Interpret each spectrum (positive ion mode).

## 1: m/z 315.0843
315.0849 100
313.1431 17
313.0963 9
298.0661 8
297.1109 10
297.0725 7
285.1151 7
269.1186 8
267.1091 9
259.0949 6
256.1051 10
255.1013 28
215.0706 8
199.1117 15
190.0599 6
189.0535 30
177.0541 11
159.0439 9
Best ion formula, uncertain: C15H16NaO6+. RT 3.3 min.

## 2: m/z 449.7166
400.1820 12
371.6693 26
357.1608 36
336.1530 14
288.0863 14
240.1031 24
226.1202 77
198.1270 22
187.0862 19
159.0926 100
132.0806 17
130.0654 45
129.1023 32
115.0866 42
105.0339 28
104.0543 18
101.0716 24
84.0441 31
Mass differences fit C6H6 to 371.6693. By mass alone: 130.0654 C9H8N+, 129.1023 C6H13N2O+, 115.0866 C5H11N2O+. Commonly read as 130.0654 (indole methylene), though other structures fit. RT 3.2 min.

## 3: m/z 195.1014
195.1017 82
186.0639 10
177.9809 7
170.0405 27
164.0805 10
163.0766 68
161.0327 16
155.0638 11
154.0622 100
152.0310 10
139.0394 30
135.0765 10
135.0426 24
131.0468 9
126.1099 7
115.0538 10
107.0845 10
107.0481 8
Peaks explained: 139.0394 C7H7O3+, 115.0538 C9H7+, 107.0845 C8H11+. Ion formula C11H15O3+; adduct and structure open. RT 3.2 min.

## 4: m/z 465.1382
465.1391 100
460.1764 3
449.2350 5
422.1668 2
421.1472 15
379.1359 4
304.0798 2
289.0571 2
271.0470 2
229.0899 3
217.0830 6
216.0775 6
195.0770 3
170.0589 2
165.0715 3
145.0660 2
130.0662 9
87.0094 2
Ion formula C20H26NaO11+; adduct and structure open. This scan alone may not settle the call. RT 3.2 min.

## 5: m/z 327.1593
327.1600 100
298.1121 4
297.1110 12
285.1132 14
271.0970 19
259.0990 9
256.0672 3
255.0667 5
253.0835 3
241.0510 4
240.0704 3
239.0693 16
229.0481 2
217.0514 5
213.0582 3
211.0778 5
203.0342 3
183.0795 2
C20H23O4+; most likely C20H22O4 as [M+H]+. No structure assigned. This scan alone may not settle the call. RT 3.3 min.
Possible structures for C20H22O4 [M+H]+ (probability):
- 0.29 Dentatin, C=CC(C)(C)c1c2c(c(OC)c3ccc(=O)oc13)C=CC(C)(C)O2
- 0.11 C=CC(C)(C)c1c(OC)c2c(c3ccc(=O)oc13)OC(C)(C)C=C2
- 0.07 C=CCc1cc(OC)c(O)c(-c2cc(CC=C)c(O)c(OC)c2)c1
- 0.53 none of these

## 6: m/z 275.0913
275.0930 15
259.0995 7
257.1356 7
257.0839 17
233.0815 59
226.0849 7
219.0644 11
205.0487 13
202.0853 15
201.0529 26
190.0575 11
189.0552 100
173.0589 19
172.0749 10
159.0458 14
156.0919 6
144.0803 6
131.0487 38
Assigned ions: 233.0815 C13H13O4+, 219.0644 C12H11O4+, 205.0487 C11H9O4+, 189.0552 C11H9O3+, 173.0589 C11H9O2+, 131.0487 C9H7O+. C15H15O5+; most likely C15H14O5 as [M+H]+. No structure assigned. Likely class: Coumarins and derivatives. RT 3.3 min.

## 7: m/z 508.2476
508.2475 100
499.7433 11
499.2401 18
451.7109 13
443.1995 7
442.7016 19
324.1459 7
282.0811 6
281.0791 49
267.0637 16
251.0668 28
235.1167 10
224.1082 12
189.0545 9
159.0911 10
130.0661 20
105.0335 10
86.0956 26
By mass alone: 159.0911 C10H11N2+, 86.0956 C5H12N+. Commonly read as 159.0911 (tryptophan immonium), 86.0956 (leucine or isoleucine immonium), though other structures fit. RT 3.3 min.

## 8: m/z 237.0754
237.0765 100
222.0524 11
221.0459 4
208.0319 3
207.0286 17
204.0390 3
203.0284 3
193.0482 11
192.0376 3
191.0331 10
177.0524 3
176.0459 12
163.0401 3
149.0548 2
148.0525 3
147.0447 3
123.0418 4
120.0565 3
Tentatively 6,7,8-trimethoxychromen-2-one, COc1cc2ccc(=O)oc2c(OC)c1OC or a related isomer (C12H12O5, [M+H]+). This scan alone may not settle the call. RT 3.2 min.
Possible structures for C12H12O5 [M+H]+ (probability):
- 0.38 6,7,8-trimethoxychromen-2-one, COc1cc2ccc(=O)oc2c(OC)c1OC
- 0.06 5,6,7-Trimethoxycoumarin, COc1cc2oc(=O)ccc2c(OC)c1OC
- 0.05 4,5,6-trimethoxy-1-benzofuran-2-carbaldehyde, COc1cc2oc(C=O)cc2c(OC)c1OC
- 0.04 4,5,6-trimethoxy-3H-indene-1,2-dione, COc1cc2c(c(OC)c1OC)CC(=O)C2=O
- 0.47 none of these

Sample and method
Organism or sample type: Citrus sinensis
Instrument: maXis 4G
Preparation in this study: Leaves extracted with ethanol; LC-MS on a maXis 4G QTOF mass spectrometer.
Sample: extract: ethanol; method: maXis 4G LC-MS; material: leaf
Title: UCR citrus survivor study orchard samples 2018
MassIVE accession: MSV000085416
